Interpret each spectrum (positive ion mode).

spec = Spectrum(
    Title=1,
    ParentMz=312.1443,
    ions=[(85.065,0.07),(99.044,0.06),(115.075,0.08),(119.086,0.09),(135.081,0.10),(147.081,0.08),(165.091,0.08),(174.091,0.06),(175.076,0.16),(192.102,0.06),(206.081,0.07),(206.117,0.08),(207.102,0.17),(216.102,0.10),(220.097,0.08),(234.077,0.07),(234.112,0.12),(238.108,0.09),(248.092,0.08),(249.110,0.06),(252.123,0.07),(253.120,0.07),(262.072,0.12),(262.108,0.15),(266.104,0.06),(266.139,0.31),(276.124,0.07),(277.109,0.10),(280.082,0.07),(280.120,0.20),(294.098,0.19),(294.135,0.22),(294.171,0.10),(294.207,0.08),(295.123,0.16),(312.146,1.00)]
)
C15H22NO6+; most likely C15H21NO6 as [M+H]+. No structure assigned. Estimated probability 0.76. Retention 3.7 min.
Fragment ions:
  85.065: C5H9O+
  99.044: C5H7O2+
  115.075: C6H11O2+
  119.086: C9H11+
  135.081: C9H11O+
  147.081: C10H11O+
  165.091: C10H13O2+
  174.091: C11H12NO+
  175.076: C11H11O2+
  192.102: C11H14NO2+
  206.081: C11H12NO3+
  206.117: C12H16NO2+
  207.102: C12H15O3+
  216.102: C13H14NO2+ loss of C2H8O4
  220.097: C12H14NO3+ loss of C3H8O3
  234.077: C12H12NO4+ loss of C3H10O2
  234.112: C13H16NO3+ loss of C2H6O3
  238.108: C12H16NO4+ loss of C3H6O2
  248.092: C13H14NO4+ loss of C2H8O2
  252.123: C13H18NO4+ loss of C2H4O2
  262.108: C14H16NO4+ loss of CH6O2
  266.139: C14H20NO4+ loss of CH2O2
  276.124: C15H18NO4+ loss of 2 H2O
  294.135: C15H20NO5+ loss of H2O
  312.146: precursor

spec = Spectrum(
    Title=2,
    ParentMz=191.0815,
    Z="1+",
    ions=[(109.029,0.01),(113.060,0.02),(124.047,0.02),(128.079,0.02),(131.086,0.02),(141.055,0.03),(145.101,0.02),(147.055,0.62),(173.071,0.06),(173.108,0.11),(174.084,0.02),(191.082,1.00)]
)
C10H11N2O2+; most likely C10H10N2O2 as [M+H]+. No structure assigned. Estimated probability 0.86. Retention 3.7 min.
Chance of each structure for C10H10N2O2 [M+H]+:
  0.10 3-(2-Hydroxyethyl)quinazolin-4(3H)-one, O=c1c2ccccc2ncn1CCO
  0.05 2-[(1S)-1-hydroxyethyl]-1H-quinazolin-4-one, CC(O)c1nc(O)c2ccccc2n1
  0.85 none of these
Fragment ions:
  147.055: C8H7N2O+ loss of C2H4O
  173.071: C10H9N2O+ loss of H2O
  191.082: precursor

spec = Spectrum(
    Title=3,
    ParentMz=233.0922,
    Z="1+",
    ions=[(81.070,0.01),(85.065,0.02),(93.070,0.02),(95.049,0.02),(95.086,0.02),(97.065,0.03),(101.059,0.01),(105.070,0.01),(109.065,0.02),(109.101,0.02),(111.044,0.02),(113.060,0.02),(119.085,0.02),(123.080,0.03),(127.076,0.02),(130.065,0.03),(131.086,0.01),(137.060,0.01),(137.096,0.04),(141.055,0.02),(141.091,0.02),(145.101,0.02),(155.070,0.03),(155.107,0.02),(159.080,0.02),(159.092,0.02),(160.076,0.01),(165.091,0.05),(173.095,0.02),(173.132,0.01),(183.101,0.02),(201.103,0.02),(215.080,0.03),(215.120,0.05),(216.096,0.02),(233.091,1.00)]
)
Best ion formula, uncertain: C12H13N2O3+. Estimated probability 0.54. Retention 3.7 min.
Fragment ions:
  81.070: C6H9+
  85.065: C5H9O+
  93.070: C7H9+
  95.049: C6H7O+
  97.065: C6H9O+
  101.059: C5H9O2+
  105.070: C8H9+
  109.065: C7H9O+
  111.044: C6H7O2+
  113.060: C6H9O2+
  119.085: C9H11+
  123.080: C8H11O+
  130.065: C9H8N+
  131.086: C10H11+
  137.060: C8H9O2+ loss of C4H4N2O
  137.096: C9H13O+ loss of C3N2O2
  141.055: C7H9O3+ loss of C5H4N2
  145.101: C11H13+ loss of CN2O3
  155.070: C8H11O3+ loss of C4H2N2
  159.080: C11H11O+ loss of CH2N2O2
  159.092: C10H11N2+ loss of C2H2O3
  160.076: C10H10NO+ loss of C2H3NO2
  165.091: C10H13O2+ loss of C2N2O
  233.091: precursor

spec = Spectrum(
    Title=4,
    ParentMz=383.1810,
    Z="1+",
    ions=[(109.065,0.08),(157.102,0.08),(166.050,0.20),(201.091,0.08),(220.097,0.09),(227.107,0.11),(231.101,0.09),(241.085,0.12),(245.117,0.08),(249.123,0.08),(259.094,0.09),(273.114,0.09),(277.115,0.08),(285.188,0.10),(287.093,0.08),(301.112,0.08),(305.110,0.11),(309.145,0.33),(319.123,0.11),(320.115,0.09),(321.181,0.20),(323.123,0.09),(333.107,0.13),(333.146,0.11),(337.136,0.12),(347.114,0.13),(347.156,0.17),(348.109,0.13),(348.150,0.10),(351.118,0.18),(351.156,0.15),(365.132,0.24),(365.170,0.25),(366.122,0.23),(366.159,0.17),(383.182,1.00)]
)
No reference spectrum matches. No formula scored well. Precursor loses H2O to 365.170, CH4O to 351.156. Fragments with one fitting formula: 157.102 C12H13+, 109.065 C7H9O+. Retention 3.8 min.

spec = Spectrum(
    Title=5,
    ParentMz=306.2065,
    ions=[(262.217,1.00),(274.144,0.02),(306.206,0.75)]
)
Best ion formula, uncertain: C18H28NO3+. Estimated probability 0.81. Retention 3.8 min.
Fragment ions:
  262.217: C17H28NO+ loss of CO2
  306.206: precursor

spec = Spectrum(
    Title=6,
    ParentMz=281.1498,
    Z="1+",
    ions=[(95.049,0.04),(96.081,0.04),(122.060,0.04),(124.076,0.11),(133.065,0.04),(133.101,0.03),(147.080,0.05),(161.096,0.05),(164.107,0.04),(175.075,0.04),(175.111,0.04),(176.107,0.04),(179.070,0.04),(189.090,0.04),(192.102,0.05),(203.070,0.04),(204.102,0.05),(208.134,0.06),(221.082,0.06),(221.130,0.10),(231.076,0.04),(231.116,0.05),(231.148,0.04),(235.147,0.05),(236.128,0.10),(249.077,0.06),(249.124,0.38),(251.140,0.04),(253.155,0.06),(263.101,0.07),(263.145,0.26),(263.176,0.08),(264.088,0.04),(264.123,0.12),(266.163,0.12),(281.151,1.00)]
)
Best ion formula, uncertain: C14H21N2O4+. Estimated probability 0.88. Retention 3.8 min.
Fragment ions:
  95.049: C6H7O+
  96.081: C6H10N+
  122.060: C7H8NO+
  124.076: C7H10NO+
  133.065: C9H9O+
  133.101: C10H13+
  147.080: C10H11O+
  161.096: C11H13O+
  164.107: C10H14NO+
  175.075: C11H11O2+
  175.111: C12H15O+
  176.107: C11H14NO+
  179.070: C10H11O3+
  192.102: C11H14NO2+ loss of C3H7NO2
  203.070: C12H11O3+ loss of C2H10N2O
  204.102: C12H14NO2+ loss of C2H7NO2
  208.134: C12H18NO2+ loss of C2H3NO2
  221.082: C12H13O4+ loss of C2H8N2
  236.128: C13H18NO3+ loss of CH3NO
  249.124: C13H17N2O3+ loss of CH4O
  251.140: C13H19N2O3+ loss of CH2O
  253.155: C13H21N2O3+ loss of CO
  264.123: C14H18NO4+ loss of NH3
  281.151: precursor

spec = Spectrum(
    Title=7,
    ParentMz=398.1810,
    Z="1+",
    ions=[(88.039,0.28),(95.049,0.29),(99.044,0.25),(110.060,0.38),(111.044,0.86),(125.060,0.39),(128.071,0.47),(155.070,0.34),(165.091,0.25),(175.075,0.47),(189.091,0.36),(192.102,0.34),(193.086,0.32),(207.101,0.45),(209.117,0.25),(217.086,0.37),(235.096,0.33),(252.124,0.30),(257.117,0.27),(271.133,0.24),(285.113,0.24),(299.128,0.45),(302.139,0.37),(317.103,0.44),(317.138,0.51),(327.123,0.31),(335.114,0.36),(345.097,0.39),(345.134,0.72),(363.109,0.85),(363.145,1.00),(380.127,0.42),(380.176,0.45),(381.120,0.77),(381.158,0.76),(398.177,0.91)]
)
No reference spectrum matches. No formula scored well. Precursor loses H2O + NH3 to 363.145, C6H10O4 to 252.124. Fragments with one fitting formula: 165.091 C10H13O2+, 155.070 C8H11O3+, 128.071 C6H10NO2+, 125.060 C7H9O2+, 111.044 C6H7O2+, 110.060 C6H8NO+, 99.044 C5H7O2+, 95.049 C6H7O+, 88.039 C3H6NO2+. Retention 3.8 min.

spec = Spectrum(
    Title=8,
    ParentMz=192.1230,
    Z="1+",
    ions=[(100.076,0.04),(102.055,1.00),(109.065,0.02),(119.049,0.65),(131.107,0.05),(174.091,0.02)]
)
Best ion formula, uncertain: C8H18NO4+. Estimated probability 0.89. Retention 3.8 min.
Fragment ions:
  100.076: C5H10NO+ loss of C3H8O3
  102.055: C4H8NO2+ loss of C4H10O2
  131.107: C7H15O2+ loss of CH3NO2

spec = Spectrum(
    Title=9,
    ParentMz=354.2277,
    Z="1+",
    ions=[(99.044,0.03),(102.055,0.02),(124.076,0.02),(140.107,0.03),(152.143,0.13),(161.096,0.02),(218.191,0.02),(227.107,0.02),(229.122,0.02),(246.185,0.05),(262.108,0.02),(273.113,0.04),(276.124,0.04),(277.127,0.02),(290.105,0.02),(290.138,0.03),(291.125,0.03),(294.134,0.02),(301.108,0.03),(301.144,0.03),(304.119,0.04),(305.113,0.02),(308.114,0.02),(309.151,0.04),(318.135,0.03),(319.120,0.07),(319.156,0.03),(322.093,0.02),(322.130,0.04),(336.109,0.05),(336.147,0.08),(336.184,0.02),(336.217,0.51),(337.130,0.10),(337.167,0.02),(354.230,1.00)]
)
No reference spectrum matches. Ranked ion formulas (unconfirmed): C19H32NO5+ (34% of fragment height). If right, neutral C19H31NO5, [M+H]+. Assuming C19H32NO5+: main product ions: 336.217 C19H30NO4+, 246.185 C16H24NO+, 218.191 C15H24N+, 152.143 C10H18N+, 140.107 C8H14NO+, 124.076 C7H10NO+, 102.055 C4H8NO2+, 99.044 C5H7O2+. Precursor loses H2O to 336.217. Retention 3.8 min.

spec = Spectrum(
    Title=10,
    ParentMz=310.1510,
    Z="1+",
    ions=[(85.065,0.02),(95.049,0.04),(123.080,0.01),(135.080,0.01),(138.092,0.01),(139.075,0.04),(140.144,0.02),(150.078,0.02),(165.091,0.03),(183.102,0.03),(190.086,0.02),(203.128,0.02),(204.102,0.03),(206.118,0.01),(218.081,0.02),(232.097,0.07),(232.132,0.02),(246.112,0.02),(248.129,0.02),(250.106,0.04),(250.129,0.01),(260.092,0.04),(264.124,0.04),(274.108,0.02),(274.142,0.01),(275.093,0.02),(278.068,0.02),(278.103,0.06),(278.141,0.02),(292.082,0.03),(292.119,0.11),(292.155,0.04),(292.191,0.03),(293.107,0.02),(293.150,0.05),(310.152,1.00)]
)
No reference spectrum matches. No formula scored well. Precursor loses C2H4O2 to 250.129. Fragments with one fitting formula: 165.091 C10H13O2+, 150.078 C6H8N5+, 140.144 C9H18N+, 139.075 C8H11O2+, 138.092 C8H12NO+, 135.080 C9H11O+, 123.080 C8H11O+, 95.049 C6H7O+, 85.065 C5H9O+. Retention 3.8 min.

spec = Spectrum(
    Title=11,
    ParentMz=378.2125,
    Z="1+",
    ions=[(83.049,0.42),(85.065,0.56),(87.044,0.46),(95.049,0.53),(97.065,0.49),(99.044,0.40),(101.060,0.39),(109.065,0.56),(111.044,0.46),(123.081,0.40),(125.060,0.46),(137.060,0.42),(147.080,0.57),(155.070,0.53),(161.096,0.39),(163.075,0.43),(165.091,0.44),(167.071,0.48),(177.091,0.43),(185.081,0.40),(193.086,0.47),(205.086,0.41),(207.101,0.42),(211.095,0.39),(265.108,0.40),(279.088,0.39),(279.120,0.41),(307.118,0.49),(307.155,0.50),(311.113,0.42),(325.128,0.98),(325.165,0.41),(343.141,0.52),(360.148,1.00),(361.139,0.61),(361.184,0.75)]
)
Best ion formula, uncertain: C17H32NO8+. The call may need more than this one scan. Estimated probability 0.53. Retention 3.9 min.
Fragment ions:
  83.049: C5H7O+
  85.065: C5H9O+
  87.044: C4H7O2+
  95.049: C6H7O+
  97.065: C6H9O+
  99.044: C5H7O2+
  101.060: C5H9O2+
  109.065: C7H9O+
  111.044: C6H7O2+
  123.081: C8H11O+
  125.060: C7H9O2+
  137.060: C8H9O2+
  147.080: C10H11O+
  155.070: C8H11O3+
  161.096: C11H13O+
  163.075: C10H11O2+
  165.091: C10H13O2+
  167.071: C9H11O3+
  177.091: C11H13O2+
  185.081: C9H13O4+
  193.086: C11H13O3+
  205.086: C12H13O3+
  265.108: C14H17O5+
  307.155: C17H23O5+ loss of H9NO3
  325.165: C17H25O6+ loss of 2 H2O + NH3

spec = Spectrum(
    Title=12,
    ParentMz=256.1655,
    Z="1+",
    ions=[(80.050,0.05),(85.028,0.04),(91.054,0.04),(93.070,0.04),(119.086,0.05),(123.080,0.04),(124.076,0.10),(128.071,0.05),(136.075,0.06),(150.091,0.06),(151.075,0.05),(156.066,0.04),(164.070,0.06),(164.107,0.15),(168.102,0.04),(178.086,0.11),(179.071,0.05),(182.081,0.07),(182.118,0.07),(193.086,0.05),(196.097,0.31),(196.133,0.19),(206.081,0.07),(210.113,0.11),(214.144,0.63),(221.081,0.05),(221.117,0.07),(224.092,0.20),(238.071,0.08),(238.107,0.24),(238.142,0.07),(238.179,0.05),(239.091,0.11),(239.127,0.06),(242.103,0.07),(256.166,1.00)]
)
Best ion formula, uncertain: C12H22N3O3+. Estimated probability 0.64. Retention 3.9 min.
Fragment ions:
  80.050: C5H6N+
  85.028: C4H5O2+
  91.054: C7H7+
  93.070: C7H9+
  119.086: C9H11+
  123.080: C8H11O+
  124.076: C7H10NO+
  128.071: C6H10NO2+
  136.075: C8H10NO+
  150.091: C9H12NO+
  151.075: C9H11O2+
  156.066: C7H10NO3+
  164.070: C9H10NO2+ loss of C3H12N2O
  164.107: C10H14NO+ loss of C2H8N2O2
  168.102: C9H14NO2+ loss of C3H8N2O
  178.086: C10H12NO2+ loss of C2H10N2O
  182.081: C9H12NO3+ loss of C3H10N2
  182.118: C10H16NO2+ loss of C2H6N2O
  196.097: C10H14NO3+ loss of C2H8N2
  196.133: C11H18NO2+ loss of CH4N2O
  210.113: C11H16NO3+ loss of CH6N2
  214.144: C11H20NO3+ loss of CH2N2
  256.166: precursor

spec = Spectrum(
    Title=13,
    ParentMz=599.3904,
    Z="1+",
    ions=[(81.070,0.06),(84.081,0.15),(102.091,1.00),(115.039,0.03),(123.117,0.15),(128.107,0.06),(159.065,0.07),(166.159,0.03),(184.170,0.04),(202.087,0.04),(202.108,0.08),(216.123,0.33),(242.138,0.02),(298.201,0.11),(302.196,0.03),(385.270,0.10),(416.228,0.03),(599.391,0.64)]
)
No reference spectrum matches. Ranked ion formulas (unconfirmed): C31H55N2O9+ (94% of fragment height). Assuming C31H55N2O9+: fragments: 385.270 C20H37N2O5+, 298.201 C16H28NO4+, 216.123 C10H18NO4+, 202.108 C9H16NO4+, 202.087 C12H12NO2+, 159.065 C7H11O4+, 128.107 C7H14NO+, 123.117 C9H15+, 102.091 C5H12NO+, 84.081 C5H10N+, 81.070 C6H9+. Retention 4.0 min.

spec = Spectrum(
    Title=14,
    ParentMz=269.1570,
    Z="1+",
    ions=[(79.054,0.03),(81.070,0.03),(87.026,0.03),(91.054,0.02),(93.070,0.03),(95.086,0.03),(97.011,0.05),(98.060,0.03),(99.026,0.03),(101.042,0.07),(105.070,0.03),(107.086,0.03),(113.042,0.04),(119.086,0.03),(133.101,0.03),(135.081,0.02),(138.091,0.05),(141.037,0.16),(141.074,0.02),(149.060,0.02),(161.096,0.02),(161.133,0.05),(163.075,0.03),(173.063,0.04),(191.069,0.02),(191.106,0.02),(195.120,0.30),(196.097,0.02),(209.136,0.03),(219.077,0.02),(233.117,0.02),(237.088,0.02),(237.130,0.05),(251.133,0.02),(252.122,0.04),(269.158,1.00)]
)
Best ion formula, uncertain: C15H25O2S+. Estimated probability 0.84. Retention 4.0 min.
Fragment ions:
  79.054: C6H7+
  81.070: C6H9+
  87.026: C4H7S+
  91.054: C7H7+
  93.070: C7H9+
  95.086: C7H11+
  97.011: C5H5S+
  99.026: C5H7S+
  101.042: C5H9S+
  105.070: C8H9+
  107.086: C8H11+
  113.042: C6H9S+
  119.086: C9H11+
  133.101: C10H13+
  135.081: C9H11O+
  141.037: C7H9OS+
  141.074: C8H13S+
  149.060: C9H9O2+
  161.096: C11H13O+
  161.133: C12H17+
  163.075: C10H11O2+
  173.063: C8H13O2S+ loss of C7H12
  195.120: C12H19S+ loss of C3H6O2
  209.136: C13H21S+ loss of C2H4O2
  237.130: C14H21OS+ loss of CH4O
  269.158: precursor

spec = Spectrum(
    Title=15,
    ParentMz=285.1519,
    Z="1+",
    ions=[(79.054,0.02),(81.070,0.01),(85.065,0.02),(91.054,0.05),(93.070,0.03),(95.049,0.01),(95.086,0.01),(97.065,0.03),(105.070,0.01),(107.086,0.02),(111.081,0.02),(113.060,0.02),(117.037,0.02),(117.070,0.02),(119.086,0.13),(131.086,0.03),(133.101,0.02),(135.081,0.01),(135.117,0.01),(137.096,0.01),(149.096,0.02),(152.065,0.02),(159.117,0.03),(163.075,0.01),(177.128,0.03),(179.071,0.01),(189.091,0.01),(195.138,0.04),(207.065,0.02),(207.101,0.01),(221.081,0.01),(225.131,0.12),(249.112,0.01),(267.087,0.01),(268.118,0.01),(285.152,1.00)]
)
Best ion formula, uncertain: C15H25O3S+. Estimated probability 0.85. Retention 4.0 min.
Fragment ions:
  79.054: C6H7+
  81.070: C6H9+
  85.065: C5H9O+
  91.054: C7H7+
  93.070: C7H9+
  95.049: C6H7O+
  95.086: C7H11+
  97.065: C6H9O+
  105.070: C8H9+
  107.086: C8H11+
  111.081: C7H11O+
  113.060: C6H9O2+
  117.037: C5H9OS+
  117.070: C9H9+
  119.086: C9H11+
  131.086: C10H11+
  133.101: C10H13+
  135.081: C9H11O+
  135.117: C10H15+
  137.096: C9H13O+
  149.096: C10H13O+
  152.065: C9H12S+•
  159.117: C12H15+
  163.075: C10H11O2+
  177.128: C12H17O+
  179.071: C10H11O3+
  189.091: C12H13O2+ loss of C3H12OS
  195.138: C12H19O2+ loss of C3H6OS
  207.101: C12H15O3+ loss of C3H10S
  225.131: C13H21OS+ loss of C2H4O2
  285.152: precursor

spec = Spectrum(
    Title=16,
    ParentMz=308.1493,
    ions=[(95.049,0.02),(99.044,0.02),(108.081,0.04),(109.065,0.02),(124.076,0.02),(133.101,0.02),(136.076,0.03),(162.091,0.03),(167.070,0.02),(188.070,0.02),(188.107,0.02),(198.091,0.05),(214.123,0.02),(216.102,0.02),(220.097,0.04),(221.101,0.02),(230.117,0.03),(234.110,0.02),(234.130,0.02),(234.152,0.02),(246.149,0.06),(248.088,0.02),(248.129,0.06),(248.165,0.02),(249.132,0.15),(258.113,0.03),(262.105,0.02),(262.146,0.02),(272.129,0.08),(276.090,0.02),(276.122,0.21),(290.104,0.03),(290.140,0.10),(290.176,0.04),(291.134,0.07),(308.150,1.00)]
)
C16H22NO5+; most likely C16H21NO5 as [M+H]+. No structure assigned. Estimated probability 0.83. Retention 4.0 min.
Fragment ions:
  95.049: C6H7O+
  99.044: C5H7O2+
  108.081: C7H10N+
  109.065: C7H9O+
  124.076: C7H10NO+
  133.101: C10H13+
  136.076: C8H10NO+
  162.091: C10H12NO+
  167.070: C9H11O3+
  188.070: C11H10NO2+
  188.107: C12H14NO+
  198.091: C13H12NO+
  214.123: C14H16NO+ loss of C2H6O4
  216.102: C13H14NO2+ loss of C3H8O3
  220.097: C12H14NO3+ loss of C4H8O2
  230.117: C14H16NO2+ loss of C2H6O3
  246.149: C15H20NO2+ loss of CH2O3
  248.129: C14H18NO3+ loss of C2H4O2
  258.113: C15H16NO3+ loss of CH6O2
  272.129: C16H18NO3+ loss of 2 H2O
  290.140: C16H20NO4+ loss of H2O
  308.150: precursor

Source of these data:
Acquired on: Q Exactive
Material: DOM standard
Run type: standard
Study: Moorea2021 Diel PearlJam Recharge
MassIVE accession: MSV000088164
